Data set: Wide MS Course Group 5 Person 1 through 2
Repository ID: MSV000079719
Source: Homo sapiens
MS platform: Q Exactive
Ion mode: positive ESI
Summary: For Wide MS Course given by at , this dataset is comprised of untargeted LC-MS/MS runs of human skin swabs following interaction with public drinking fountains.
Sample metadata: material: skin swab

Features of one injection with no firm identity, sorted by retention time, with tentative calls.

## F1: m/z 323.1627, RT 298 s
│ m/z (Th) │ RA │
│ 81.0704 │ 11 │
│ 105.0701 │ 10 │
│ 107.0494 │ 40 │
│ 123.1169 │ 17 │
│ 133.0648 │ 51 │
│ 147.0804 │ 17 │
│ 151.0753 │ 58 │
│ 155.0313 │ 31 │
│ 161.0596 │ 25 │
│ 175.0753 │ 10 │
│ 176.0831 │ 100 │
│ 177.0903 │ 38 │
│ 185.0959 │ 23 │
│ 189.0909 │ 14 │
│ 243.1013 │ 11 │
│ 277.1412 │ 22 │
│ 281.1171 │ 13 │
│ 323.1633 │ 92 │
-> Candidate ion formulas, none certain: C21H23O3+, score 0.34. Neutral losses: C3H6 to 281.1171. Small ions: 123.1169 C9H15+, 107.0494 C7H7O+, 105.0701 C8H9+, 81.0704 C6H9+.

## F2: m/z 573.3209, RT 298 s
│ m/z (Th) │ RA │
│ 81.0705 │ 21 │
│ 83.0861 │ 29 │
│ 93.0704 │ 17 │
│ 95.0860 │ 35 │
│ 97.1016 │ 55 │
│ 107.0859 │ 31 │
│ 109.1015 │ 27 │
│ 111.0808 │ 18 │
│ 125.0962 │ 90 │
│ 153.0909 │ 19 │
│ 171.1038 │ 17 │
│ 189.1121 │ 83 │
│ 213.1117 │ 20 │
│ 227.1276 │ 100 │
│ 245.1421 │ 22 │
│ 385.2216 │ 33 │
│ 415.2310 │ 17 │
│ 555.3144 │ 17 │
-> Candidate ion formulas, none certain: C28H49N2O8S+, score 0.27. Small ions: 111.0808 C7H11O+, 109.1015 C8H13+, 107.0859 C8H11+, 97.1016 C7H13+, 95.0860 C7H11+, 93.0704 C7H9+, 83.0861 C6H11+, 81.0705 C6H9+.

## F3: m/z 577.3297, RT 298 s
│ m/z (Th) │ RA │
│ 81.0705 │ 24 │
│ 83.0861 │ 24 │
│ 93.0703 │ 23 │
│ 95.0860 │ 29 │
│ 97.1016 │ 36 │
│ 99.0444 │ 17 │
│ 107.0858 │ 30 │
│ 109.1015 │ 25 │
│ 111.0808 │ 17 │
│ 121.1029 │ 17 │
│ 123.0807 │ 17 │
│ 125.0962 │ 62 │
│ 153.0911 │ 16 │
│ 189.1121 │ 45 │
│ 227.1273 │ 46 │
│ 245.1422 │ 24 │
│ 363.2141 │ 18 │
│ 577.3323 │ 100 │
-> Small ions: 111.0808 C7H11O+, 109.1015 C8H13+, 107.0858 C8H11+, 99.0444 C5H7O2+, 97.1016 C7H13+, 95.0860 C7H11+, 93.0703 C7H9+, 83.0861 C6H11+, 81.0705 C6H9+.

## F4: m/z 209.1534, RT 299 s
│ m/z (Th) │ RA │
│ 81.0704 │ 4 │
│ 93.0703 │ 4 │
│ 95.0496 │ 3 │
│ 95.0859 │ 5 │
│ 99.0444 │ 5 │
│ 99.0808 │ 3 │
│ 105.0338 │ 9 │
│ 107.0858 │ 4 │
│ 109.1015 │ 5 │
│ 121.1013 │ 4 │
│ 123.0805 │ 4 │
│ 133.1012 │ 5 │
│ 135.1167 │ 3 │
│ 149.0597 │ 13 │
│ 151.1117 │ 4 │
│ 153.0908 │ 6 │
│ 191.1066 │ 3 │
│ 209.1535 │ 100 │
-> C13H21O2+; most likely C13H20O2 as [M+H]+. No structure assigned.
Fragment ions: m/z 209.1535 precursor; m/z 153.0908 C9H13O2+; m/z 151.1117 C10H15O+; m/z 135.1167 C10H15+; m/z 109.1015 C8H13+; m/z 107.0858 C8H11+; m/z 105.0338 C7H5O+; m/z 99.0808 C6H11O+; m/z 99.0444 C5H7O2+; m/z 95.0859 C7H11+; m/z 95.0496 C6H7O+; m/z 93.0703 C7H9+; m/z 81.0704 C6H9+

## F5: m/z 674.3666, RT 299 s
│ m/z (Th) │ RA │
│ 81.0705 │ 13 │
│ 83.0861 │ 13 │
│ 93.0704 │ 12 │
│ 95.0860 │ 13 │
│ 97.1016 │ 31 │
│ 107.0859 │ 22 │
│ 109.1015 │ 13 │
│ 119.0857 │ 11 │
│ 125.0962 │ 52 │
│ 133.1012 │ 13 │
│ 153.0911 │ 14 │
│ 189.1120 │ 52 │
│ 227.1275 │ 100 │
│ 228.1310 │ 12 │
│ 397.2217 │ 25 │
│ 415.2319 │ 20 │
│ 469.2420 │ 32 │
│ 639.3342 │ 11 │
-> Small ions: 119.0857 C9H11+, 109.1015 C8H13+, 107.0859 C8H11+, 97.1016 C7H13+, 95.0860 C7H11+, 93.0704 C7H9+, 83.0861 C6H11+, 81.0705 C6H9+.

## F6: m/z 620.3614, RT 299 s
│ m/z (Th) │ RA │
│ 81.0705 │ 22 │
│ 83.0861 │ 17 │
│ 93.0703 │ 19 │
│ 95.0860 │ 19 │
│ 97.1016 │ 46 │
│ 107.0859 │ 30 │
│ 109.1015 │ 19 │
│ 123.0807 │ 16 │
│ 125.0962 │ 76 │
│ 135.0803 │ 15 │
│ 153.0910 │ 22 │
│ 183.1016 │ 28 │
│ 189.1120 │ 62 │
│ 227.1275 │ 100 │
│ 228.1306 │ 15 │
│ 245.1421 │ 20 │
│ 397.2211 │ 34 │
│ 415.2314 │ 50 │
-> Tentative composition C30H54NO12+.
Fragment ions: m/z 415.2314 C21H35O8+; m/z 397.2211 C21H33O7+; m/z 245.1421 C15H19NO2+•; m/z 227.1275 C12H19O4+; m/z 189.1120 C9H17O4+; m/z 183.1016 C10H15O3+; m/z 153.0910 C9H13O2+; m/z 109.1015 C8H13+; m/z 107.0859 C8H11+; m/z 97.1016 C7H13+; m/z 95.0860 C7H11+; m/z 93.0703 C7H9+; m/z 83.0861 C6H11+; m/z 81.0705 C6H9+

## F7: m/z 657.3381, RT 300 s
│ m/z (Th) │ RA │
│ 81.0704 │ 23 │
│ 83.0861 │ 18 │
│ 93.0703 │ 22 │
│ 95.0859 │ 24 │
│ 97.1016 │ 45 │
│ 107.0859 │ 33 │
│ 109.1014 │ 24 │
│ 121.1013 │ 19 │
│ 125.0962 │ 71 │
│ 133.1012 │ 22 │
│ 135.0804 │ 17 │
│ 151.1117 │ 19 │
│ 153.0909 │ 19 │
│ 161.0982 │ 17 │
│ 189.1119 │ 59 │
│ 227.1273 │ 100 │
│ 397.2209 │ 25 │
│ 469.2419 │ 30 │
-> Candidate ion formulas, none certain: C35H49N2O10+, score 0.23. Small ions: 151.1117 C10H15O+, 109.1014 C8H13+, 107.0859 C8H11+, 97.1016 C7H13+, 95.0859 C7H11+, 93.0703 C7H9+, 83.0861 C6H11+, 81.0704 C6H9+.

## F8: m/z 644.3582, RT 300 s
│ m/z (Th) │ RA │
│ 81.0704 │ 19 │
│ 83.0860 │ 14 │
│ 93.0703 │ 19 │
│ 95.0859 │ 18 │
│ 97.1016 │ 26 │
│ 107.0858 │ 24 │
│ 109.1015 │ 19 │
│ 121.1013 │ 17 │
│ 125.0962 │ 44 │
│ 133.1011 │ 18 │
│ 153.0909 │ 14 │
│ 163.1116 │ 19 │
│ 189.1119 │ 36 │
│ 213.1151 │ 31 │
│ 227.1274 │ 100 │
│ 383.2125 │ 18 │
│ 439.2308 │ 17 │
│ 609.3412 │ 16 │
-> Small ions: 163.1116 C11H15O+, 109.1015 C8H13+, 107.0858 C8H11+, 97.1016 C7H13+, 95.0859 C7H11+, 93.0703 C7H9+, 83.0860 C6H11+, 81.0704 C6H9+.

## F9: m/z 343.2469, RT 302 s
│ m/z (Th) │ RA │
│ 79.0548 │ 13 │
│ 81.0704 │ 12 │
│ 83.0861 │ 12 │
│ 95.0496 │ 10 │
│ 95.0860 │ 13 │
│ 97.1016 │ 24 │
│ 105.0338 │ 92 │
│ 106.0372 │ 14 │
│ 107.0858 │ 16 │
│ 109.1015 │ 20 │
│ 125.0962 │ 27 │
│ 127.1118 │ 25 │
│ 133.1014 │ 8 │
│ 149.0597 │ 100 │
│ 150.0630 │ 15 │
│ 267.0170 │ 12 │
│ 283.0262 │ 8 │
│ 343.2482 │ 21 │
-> C19H35O5+; most likely C19H34O5 as [M+H]+. No structure assigned.
Fragment ions: m/z 343.2482 precursor; m/z 149.0597 C9H9O2+; m/z 127.1118 C8H15O+; m/z 109.1015 C8H13+; m/z 107.0858 C8H11+; m/z 105.0338 C7H5O+; m/z 97.1016 C7H13+; m/z 95.0860 C7H11+; m/z 95.0496 C6H7O+; m/z 83.0861 C6H11+; m/z 81.0704 C6H9+; m/z 79.0548 C6H7+

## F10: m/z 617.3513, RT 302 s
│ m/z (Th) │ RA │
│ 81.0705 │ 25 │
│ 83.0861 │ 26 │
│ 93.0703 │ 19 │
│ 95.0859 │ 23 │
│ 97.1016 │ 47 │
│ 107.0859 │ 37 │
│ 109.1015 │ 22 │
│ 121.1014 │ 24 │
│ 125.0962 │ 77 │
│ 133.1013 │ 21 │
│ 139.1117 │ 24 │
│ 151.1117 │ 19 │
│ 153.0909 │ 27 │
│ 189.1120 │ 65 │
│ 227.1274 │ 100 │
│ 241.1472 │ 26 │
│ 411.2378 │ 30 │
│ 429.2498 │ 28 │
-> Tentative composition C31H53O12+.
Fragment ions: m/z 429.2498 C22H37O8+; m/z 411.2378 C22H35O7+; m/z 227.1274 C12H19O4+; m/z 189.1120 C9H17O4+; m/z 153.0909 C9H13O2+; m/z 151.1117 C10H15O+; m/z 139.1117 C9H15O+; m/z 109.1015 C8H13+; m/z 107.0859 C8H11+; m/z 97.1016 C7H13+; m/z 95.0859 C7H11+; m/z 93.0703 C7H9+; m/z 83.0861 C6H11+; m/z 81.0705 C6H9+

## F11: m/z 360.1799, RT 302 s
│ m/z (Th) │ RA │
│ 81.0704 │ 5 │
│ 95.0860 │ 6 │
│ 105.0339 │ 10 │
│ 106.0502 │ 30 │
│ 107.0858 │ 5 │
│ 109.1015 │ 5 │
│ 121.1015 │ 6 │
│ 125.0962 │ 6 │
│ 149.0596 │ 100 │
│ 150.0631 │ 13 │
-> Tentative composition C20H26NO5+. A better scan would help confirm this.
Fragment ions: m/z 149.0596 C9H9O2+; m/z 109.1015 C8H13+; m/z 107.0858 C8H11+; m/z 105.0339 C7H5O+; m/z 95.0860 C7H11+; m/z 81.0704 C6H9+

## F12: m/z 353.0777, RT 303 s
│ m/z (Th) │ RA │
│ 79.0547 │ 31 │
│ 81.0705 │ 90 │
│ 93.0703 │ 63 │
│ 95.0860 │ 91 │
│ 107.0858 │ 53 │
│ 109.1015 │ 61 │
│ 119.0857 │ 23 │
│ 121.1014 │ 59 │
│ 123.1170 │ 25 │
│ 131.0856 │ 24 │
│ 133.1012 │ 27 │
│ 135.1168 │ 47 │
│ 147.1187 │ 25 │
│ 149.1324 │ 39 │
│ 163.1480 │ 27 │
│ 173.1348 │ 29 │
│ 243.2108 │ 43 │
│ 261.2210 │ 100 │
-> Small ions: 149.1324 C11H17+, 135.1168 C10H15+, 131.0856 C10H11+, 123.1170 C9H15+, 119.0857 C9H11+, 109.1015 C8H13+, 107.0858 C8H11+, 95.0860 C7H11+, 93.0703 C7H9+, 81.0705 C6H9+, 79.0547 C6H7+.

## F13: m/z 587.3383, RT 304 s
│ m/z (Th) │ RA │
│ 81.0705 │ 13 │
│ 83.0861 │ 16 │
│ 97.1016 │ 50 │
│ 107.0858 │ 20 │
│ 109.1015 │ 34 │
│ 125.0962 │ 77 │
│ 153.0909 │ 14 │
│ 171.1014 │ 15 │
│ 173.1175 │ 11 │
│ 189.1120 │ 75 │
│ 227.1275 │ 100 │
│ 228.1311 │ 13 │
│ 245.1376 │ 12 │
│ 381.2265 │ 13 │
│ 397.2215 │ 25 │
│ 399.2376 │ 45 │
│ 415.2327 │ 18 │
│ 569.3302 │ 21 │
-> Candidate ion formulas, none certain: C28H52NaO11+, score 0.08. Small ions: 173.1175 C9H17O3+, 109.1015 C8H13+, 107.0858 C8H11+, 97.1016 C7H13+, 83.0861 C6H11+, 81.0705 C6H9+.

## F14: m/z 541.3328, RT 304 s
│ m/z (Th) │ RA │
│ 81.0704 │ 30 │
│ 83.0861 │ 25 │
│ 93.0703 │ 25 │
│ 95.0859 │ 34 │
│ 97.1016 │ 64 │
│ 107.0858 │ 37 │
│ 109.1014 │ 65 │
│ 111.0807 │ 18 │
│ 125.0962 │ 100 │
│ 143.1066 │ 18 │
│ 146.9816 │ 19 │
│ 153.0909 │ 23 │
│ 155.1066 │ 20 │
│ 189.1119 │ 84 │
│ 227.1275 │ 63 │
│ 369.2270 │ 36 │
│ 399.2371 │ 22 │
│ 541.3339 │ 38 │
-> Candidate ion formulas, none certain: C24H49N2O11+, score 0.84; C27H50NaO9+, score 0.10. Assuming C24H49N2O11+: fragment formulas: 399.2371 C21H35O7+, 227.1275 C12H19O4+, 189.1119 C9H17O4+, 155.1066 C9H15O2+, 153.0909 C9H13O2+, 143.1066 C8H15O2+, 111.0807 C7H11O+, 109.1014 C8H13+, 107.0858 C8H11+, 97.1016 C7H13+, 95.0859 C7H11+, 93.0703 C7H9+, 83.0861 C6H11+, 81.0704 C6H9+.

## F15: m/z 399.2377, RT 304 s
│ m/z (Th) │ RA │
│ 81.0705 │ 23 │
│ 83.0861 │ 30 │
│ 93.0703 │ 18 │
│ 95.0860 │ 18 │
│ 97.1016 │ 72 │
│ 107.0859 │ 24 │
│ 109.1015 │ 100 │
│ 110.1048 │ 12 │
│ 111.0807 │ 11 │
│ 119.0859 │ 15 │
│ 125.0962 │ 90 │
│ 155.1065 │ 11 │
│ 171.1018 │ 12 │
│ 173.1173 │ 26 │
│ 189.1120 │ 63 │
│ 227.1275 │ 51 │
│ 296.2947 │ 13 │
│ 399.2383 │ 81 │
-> C21H35O7+; most likely C21H34O7 as [M+H]+. No structure assigned.
Fragment ions: m/z 399.2383 precursor; m/z 227.1275 C12H19O4+; m/z 189.1120 C9H17O4+; m/z 173.1173 C9H17O3+; m/z 171.1018 C9H15O3+; m/z 155.1065 C9H15O2+; m/z 119.0859 C9H11+; m/z 111.0807 C7H11O+; m/z 109.1015 C8H13+; m/z 107.0859 C8H11+; m/z 97.1016 C7H13+; m/z 95.0860 C7H11+; m/z 93.0703 C7H9+; m/z 83.0861 C6H11+; m/z 81.0705 C6H9+

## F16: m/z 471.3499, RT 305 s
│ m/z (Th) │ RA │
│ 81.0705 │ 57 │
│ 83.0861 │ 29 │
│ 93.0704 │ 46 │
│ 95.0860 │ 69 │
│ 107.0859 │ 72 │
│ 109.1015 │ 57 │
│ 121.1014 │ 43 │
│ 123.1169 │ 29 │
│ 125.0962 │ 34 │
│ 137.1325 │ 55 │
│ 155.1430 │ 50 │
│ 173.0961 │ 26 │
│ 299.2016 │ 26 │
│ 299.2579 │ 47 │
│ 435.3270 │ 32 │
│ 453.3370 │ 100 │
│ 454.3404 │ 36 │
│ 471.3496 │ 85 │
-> Small ions: 155.1430 C10H19O+, 137.1325 C10H17+, 123.1169 C9H15+, 109.1015 C8H13+, 107.0859 C8H11+, 95.0860 C7H11+, 93.0704 C7H9+, 83.0861 C6H11+, 81.0705 C6H9+.

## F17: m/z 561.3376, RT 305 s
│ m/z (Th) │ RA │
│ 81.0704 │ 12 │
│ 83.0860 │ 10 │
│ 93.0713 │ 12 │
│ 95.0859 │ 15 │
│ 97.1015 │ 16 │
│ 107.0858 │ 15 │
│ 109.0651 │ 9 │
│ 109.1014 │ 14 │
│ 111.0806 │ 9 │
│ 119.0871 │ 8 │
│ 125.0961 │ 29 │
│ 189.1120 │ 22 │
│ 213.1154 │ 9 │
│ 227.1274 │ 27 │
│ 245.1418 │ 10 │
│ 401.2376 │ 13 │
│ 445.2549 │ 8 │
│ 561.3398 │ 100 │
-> Small ions: 111.0806 C7H11O+, 109.1014 C8H13+, 109.0651 C7H9O+, 107.0858 C8H11+, 97.1015 C7H13+, 95.0859 C7H11+, 83.0860 C6H11+, 81.0704 C6H9+.

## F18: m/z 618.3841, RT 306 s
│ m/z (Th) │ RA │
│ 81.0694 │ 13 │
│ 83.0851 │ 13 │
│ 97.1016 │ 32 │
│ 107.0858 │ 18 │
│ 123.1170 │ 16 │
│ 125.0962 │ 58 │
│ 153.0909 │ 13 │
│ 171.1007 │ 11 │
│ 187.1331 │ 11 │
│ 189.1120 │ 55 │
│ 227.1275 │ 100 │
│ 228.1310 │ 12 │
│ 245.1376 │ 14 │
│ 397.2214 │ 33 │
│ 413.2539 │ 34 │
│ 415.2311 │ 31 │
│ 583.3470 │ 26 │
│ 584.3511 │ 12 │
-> Tentative composition C31H56NO11+.
Fragment ions: m/z 583.3470 C31H51O10+; m/z 415.2311 C21H35O8+; m/z 413.2539 C22H37O7+; m/z 397.2214 C21H33O7+; m/z 245.1376 C12H21O5+; m/z 227.1275 C12H19O4+; m/z 189.1120 C9H17O4+; m/z 187.1331 C10H19O3+; m/z 171.1007 C9H15O3+; m/z 153.0909 C9H13O2+; m/z 123.1170 C9H15+; m/z 107.0858 C8H11+; m/z 97.1016 C7H13+; m/z 83.0851 C6H11+; m/z 81.0694 C6H9+

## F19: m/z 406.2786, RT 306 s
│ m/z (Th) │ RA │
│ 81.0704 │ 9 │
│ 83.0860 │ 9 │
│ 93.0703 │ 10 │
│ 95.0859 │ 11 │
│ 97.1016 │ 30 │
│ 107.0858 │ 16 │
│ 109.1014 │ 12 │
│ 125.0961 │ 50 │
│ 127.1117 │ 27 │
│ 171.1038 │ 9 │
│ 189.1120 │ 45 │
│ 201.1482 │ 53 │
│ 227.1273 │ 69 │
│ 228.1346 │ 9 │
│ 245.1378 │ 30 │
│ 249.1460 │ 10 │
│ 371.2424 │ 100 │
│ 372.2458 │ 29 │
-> Tentative composition C20H40NO7+.
Fragment ions: m/z 371.2424 C20H35O6+; m/z 245.1378 C12H21O5+; m/z 201.1482 C11H21O3+; m/z 189.1120 C9H17O4+; m/z 127.1117 C8H15O+; m/z 109.1014 C8H13+; m/z 107.0858 C8H11+; m/z 97.1016 C7H13+; m/z 95.0859 C7H11+; m/z 93.0703 C7H9+; m/z 83.0860 C6H11+; m/z 81.0704 C6H9+

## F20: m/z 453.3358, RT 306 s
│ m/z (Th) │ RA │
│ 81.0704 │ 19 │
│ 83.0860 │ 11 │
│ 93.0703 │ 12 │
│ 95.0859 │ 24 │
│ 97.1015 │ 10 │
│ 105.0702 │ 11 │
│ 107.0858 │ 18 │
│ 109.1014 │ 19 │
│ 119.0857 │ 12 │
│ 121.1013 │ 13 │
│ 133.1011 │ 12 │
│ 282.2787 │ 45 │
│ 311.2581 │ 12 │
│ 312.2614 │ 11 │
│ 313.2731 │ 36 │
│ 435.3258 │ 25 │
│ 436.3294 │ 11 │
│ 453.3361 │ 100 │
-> Tentative composition C30H45O3+.
Fragment ions: m/z 453.3361 precursor; m/z 435.3258 C30H43O2+; m/z 313.2731 C19H37O3+; m/z 311.2581 C19H35O3+; m/z 119.0857 C9H11+; m/z 109.1014 C8H13+; m/z 107.0858 C8H11+; m/z 105.0702 C8H9+; m/z 97.1015 C7H13+; m/z 95.0859 C7H11+; m/z 93.0703 C7H9+; m/z 83.0860 C6H11+; m/z 81.0704 C6H9+

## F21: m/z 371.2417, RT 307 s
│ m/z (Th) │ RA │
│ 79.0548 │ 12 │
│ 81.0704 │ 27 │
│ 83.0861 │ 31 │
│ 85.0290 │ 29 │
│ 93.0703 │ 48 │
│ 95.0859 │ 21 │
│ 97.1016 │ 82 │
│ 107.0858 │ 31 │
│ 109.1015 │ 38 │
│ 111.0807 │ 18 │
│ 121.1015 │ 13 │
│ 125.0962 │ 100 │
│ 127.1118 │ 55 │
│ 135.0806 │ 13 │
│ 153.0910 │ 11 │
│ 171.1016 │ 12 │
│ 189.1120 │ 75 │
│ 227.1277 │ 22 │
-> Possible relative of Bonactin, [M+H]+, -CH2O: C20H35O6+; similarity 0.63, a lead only. Candidate ion formulas, none certain: C20H35O6+, score 0.57. If right, neutral C20H34O6, [M+H]+. Assuming C20H35O6+: assigned ions: 227.1277 C12H19O4+, 189.1120 C9H17O4+, 171.1016 C9H15O3+, 153.0910 C9H13O2+, 127.1118 C8H15O+, 111.0807 C7H11O+, 109.1015 C8H13+, 107.0858 C8H11+, 97.1016 C7H13+, 95.0859 C7H11+, 93.0703 C7H9+, 85.0290 C4H5O2+, 83.0861 C6H11+, 81.0704 C6H9+, 79.0548 C6H7+.

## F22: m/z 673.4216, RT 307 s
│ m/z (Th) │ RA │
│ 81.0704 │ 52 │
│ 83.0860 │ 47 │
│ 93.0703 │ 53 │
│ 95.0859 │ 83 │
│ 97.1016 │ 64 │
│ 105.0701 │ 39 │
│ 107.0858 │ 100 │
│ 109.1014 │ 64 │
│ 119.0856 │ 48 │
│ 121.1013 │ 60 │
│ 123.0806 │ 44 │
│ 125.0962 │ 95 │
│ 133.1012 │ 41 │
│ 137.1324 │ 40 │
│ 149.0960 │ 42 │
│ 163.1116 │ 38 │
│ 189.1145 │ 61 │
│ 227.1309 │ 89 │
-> Candidate ion formulas, none certain: C41H57N2O6+, score 0.12. Small ions: 163.1116 C11H15O+, 149.0960 C10H13O+, 137.1324 C10H17+, 119.0856 C9H11+, 109.1014 C8H13+, 107.0858 C8H11+, 105.0701 C8H9+, 97.1016 C7H13+, 95.0859 C7H11+, 93.0703 C7H9+, 83.0860 C6H11+, 81.0704 C6H9+.

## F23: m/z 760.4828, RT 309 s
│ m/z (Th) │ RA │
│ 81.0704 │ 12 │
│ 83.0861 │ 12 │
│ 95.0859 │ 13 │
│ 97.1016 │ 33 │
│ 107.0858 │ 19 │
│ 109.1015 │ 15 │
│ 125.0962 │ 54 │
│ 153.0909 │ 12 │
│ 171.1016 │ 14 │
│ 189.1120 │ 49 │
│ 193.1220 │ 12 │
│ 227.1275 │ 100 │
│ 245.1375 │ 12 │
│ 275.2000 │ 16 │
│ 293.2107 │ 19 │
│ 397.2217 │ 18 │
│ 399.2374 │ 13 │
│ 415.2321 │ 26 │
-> C39H70NO13+; most likely C39H66O13 as [M+NH4]+. No structure assigned.
Fragment ions: m/z 415.2321 C21H35O8+; m/z 399.2374 C21H35O7+; m/z 397.2217 C21H33O7+; m/z 293.2107 C18H29O3+; m/z 275.2000 C18H27O2+; m/z 245.1375 C12H21O5+; m/z 227.1275 C12H19O4+; m/z 193.1220 C12H17O2+; m/z 189.1120 C9H17O4+; m/z 171.1016 C9H15O3+; m/z 153.0909 C9H13O2+; m/z 109.1015 C8H13+; m/z 107.0858 C8H11+; m/z 97.1016 C7H13+; m/z 95.0859 C7H11+; m/z 83.0861 C6H11+; m/z 81.0704 C6H9+

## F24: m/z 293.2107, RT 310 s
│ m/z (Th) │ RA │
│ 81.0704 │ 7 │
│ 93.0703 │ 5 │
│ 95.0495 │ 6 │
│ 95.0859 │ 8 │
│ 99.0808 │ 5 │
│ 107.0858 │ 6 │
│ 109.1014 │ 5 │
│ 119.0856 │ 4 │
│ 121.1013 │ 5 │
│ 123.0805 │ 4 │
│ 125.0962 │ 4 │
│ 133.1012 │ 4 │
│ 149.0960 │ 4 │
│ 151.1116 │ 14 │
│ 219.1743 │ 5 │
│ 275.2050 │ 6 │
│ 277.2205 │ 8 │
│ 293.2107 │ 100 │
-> Small ions: 151.1116 C10H15O+, 149.0960 C10H13O+, 119.0856 C9H11+, 109.1014 C8H13+, 107.0858 C8H11+, 99.0808 C6H11O+, 95.0859 C7H11+, 95.0495 C6H7O+, 93.0703 C7H9+, 81.0704 C6H9+.

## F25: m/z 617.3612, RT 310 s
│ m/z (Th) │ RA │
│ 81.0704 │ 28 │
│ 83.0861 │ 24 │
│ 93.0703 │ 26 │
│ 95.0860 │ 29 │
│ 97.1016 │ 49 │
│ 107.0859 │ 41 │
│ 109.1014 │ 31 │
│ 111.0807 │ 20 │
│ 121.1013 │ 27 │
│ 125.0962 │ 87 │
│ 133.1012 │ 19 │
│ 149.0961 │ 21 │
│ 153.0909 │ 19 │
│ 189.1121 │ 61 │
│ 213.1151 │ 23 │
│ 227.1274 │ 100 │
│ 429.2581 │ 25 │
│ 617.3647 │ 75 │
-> Small ions: 149.0961 C10H13O+, 111.0807 C7H11O+, 109.1014 C8H13+, 107.0859 C8H11+, 97.1016 C7H13+, 95.0860 C7H11+, 93.0703 C7H9+, 83.0861 C6H11+, 81.0704 C6H9+.
